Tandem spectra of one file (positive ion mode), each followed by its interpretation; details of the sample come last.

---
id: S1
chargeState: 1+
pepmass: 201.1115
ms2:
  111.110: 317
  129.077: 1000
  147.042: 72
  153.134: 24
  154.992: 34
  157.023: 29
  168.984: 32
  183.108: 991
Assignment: Tentative composition C10H17O4+. A better scan would help confirm this. Much of the strong signal is not assigned to this ion. RT = 421 s

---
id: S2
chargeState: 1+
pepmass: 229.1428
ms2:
  83.070: 51
  101.094: 31
  111.086: 69
  129.047: 375
  141.085: 38
  147.050: 418
  193.109: 132
  211.131: 1000  # C12H19O3+
Assignment: Likely formula C12H20O4 ([M+H]+, ion C12H21O4+). A better scan would help confirm this. (p = 0.72). RT = 422 s

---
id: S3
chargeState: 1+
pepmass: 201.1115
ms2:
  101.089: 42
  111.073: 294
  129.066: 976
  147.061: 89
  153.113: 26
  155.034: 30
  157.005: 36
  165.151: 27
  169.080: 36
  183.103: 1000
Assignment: Tentative composition C10H17O4+. A better scan would help confirm this. Much of the strong signal is not assigned to this ion. RT = 422 s

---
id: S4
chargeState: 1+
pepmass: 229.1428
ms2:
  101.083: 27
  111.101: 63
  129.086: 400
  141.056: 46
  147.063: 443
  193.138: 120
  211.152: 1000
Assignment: Tentative composition C12H21O4+. A better scan would help confirm this. Much of the strong signal is not assigned to this ion. RT = 423 s

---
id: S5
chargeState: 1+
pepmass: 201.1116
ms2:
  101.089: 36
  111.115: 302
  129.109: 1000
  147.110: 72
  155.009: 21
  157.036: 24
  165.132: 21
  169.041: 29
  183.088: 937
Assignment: Tentative composition C10H17O4+. A better scan would help confirm this. Much of the strong signal is not assigned to this ion. RT = 423 s

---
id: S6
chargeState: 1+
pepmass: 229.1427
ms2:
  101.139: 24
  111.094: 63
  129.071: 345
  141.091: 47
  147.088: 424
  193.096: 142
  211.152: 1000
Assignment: Tentative composition C12H21O4+. A better scan would help confirm this. Much of the strong signal is not assigned to this ion. RT = 424 s

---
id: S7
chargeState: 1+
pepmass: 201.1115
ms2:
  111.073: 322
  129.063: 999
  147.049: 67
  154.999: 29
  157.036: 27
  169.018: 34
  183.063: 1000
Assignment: Tentative composition C10H17O4+. A better scan would help confirm this. Much of the strong signal is not assigned to this ion. RT = 424 s

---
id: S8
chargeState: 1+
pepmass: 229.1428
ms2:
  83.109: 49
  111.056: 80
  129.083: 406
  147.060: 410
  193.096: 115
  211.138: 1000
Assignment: Tentative composition C12H21O4+. A better scan would help confirm this. Much of the strong signal is not assigned to this ion. RT = 425 s

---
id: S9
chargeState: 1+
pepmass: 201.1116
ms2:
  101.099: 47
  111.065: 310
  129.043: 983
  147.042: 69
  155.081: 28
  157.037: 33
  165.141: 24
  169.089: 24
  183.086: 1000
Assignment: Tentative composition C10H17O4+. A better scan would help confirm this. Much of the strong signal is not assigned to this ion. RT = 425 s

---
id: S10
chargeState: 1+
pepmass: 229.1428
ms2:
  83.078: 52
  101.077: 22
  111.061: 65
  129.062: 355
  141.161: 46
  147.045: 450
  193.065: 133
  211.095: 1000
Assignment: Tentative composition C12H21O4+. A better scan would help confirm this. Much of the strong signal is not assigned to this ion. RT = 426 s

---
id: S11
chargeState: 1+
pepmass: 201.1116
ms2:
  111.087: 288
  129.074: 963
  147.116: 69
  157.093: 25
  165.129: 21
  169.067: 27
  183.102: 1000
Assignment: Tentative composition C10H17O4+. A better scan would help confirm this. Much of the strong signal is not assigned to this ion. RT = 427 s

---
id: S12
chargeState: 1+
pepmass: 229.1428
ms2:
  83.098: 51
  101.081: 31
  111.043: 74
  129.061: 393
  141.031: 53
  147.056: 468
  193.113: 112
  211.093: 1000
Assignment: Composition C12H21O4+; not identified further. A better scan would help confirm this. Much of the strong signal is not assigned to this ion. RT = 428 s

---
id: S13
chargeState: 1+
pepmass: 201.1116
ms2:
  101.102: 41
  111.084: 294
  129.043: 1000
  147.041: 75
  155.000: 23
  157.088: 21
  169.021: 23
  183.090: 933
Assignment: Tentative composition C10H17O4+. A better scan would help confirm this. Much of the strong signal is not assigned to this ion. RT = 428 s

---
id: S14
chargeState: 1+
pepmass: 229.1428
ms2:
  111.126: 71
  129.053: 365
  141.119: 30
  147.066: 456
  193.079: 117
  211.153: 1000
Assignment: Tentative composition C12H21O4+. A better scan would help confirm this. Much of the strong signal is not assigned to this ion. RT = 429 s

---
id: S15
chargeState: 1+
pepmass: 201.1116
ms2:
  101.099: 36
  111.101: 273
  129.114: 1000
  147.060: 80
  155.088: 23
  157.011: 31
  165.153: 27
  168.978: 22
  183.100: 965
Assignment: Tentative composition C10H17O4+. A better scan would help confirm this. RT = 429 s

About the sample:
Organism: Homo sapiens
Instrument: LTQ Orbitrap Velos (Thermo Scientific)
Preparation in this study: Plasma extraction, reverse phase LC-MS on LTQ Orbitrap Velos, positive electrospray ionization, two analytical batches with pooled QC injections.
Material: maternal plasma
Data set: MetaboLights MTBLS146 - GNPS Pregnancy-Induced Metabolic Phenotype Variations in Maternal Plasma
